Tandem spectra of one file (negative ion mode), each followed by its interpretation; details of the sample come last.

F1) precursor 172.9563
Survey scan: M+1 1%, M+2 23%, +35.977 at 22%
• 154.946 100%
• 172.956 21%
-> Tentative composition C7H3Cl2O-. Possibly formed in the source. It comes off at 125 s. Collision energy 30.

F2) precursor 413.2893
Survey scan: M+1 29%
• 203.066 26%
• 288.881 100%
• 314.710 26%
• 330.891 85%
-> Tentative composition C23H41O6-. Some main peaks are unassigned, so the spectrum may be mixed. It comes off at 123 s. Collision energy 30.

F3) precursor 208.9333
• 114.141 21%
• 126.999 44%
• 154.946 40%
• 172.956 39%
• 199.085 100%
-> Tentative composition C7H4Cl3O-. This scan alone may not settle the call. Some main peaks are unassigned, so the spectrum may be mixed. It comes off at 127 s. Collision energy 30.

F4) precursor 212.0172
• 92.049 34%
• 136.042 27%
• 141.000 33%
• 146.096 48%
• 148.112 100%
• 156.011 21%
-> Not annotated. The spectrum may be mixed. It comes off at 122 s. Collision energy 30.

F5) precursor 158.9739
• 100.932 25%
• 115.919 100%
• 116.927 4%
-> Likely inorganic or metal-containing ion. It comes off at 122 s. Collision energy 30.

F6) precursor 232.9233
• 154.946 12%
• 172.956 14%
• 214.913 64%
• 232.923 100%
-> Likely inorganic or metal-containing ion. It comes off at 127 s. Collision energy 30.

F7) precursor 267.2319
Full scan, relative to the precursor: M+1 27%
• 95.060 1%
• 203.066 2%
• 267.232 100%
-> Ion formula C17H31O2-; adduct and structure open. This scan alone may not settle the call. It comes off at 122 s. Collision energy 30.

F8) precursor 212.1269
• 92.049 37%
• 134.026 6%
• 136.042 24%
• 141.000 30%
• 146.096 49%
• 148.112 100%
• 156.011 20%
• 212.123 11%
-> Losses from the precursor: CH2O2 + H2O to 148.112. The spectrum may be mixed. It comes off at 126 s. Collision energy 30.

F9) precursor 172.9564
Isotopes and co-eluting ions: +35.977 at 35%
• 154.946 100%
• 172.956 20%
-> Tentative composition C7H3Cl2O-. Possibly formed in the source. It comes off at 123 s. Collision energy 30.

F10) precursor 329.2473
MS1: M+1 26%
• 141.016 2%
• 203.955 1%
• 231.210 6% [C17H27- (C5H6O2 lost)]
• 246.979 1%
• 285.258 25% [C21H33- (CO2 lost)]
• 329.247 100% [C22H33O2- precursor]
-> C22H33O2-; most likely C22H34O2 as [M-H]-. No structure assigned. It comes off at 123 s. Collision energy 30.

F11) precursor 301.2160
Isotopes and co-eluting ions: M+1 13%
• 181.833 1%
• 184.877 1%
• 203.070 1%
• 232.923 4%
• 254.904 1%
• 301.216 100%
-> Tentative composition C20H29O2-. It comes off at 127 s. Collision energy 30.

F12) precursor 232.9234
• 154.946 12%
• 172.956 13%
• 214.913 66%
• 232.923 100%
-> Likely inorganic or metal-containing ion. It comes off at 124 s. Collision energy 30.

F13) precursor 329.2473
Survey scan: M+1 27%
• 141.015 2%
• 202.885 1%
• 231.210 5% [C17H27- (C5H6O2 lost)]
• 246.980 3%
• 285.258 30% [C21H33- (CO2 lost)]
• 329.247 100% [C22H33O2- precursor]
-> C22H33O2-; most likely C22H34O2 as [M-H]-. No structure assigned. Class: Fatty Acyls. It comes off at 125 s. Collision energy 30.

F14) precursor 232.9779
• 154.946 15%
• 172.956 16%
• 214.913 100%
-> Likely inorganic or metal-containing ion. The spectrum may be mixed. It comes off at 123 s. Collision energy 30.

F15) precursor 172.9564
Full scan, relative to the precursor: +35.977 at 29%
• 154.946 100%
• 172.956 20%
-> Tentative composition C7H3Cl2O-. Possibly formed in the source. It comes off at 128 s. Collision energy 30.

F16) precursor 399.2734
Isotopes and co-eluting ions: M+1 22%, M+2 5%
• 117.035 77% [C8H5O-]
• 256.902 11%
• 279.232 100% [C18H31O2- (C4H8O4 lost)]
• 363.987 8%
• 374.174 7%
-> Tentatively the lipid MG 18:2 (C21H38O4, [M+HCOO]-). It comes off at 126 s. Collision energy 30.

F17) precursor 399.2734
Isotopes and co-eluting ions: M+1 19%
• 117.035 47%
• 186.125 8%
• 256.905 14%
• 279.232 100% [C18H31O2- (C4H8O4 lost)]
• 316.872 18%
-> Tentatively the lipid MG 18:2 (C21H38O4, [M+HCOO]-). It comes off at 124 s. Collision energy 30.

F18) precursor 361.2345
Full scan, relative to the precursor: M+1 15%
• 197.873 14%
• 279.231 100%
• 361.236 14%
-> No annotation. It comes off at 123 s. Collision energy 30.

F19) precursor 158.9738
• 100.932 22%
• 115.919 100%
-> Likely inorganic or metal-containing ion. It comes off at 127 s. Collision energy 30.

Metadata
MS platform: Thermo Q Exactive Plus Orbitrap
Sample metadata: run type: pooled QC; method: CSH, negative mode; material: Jejunum
Dataset: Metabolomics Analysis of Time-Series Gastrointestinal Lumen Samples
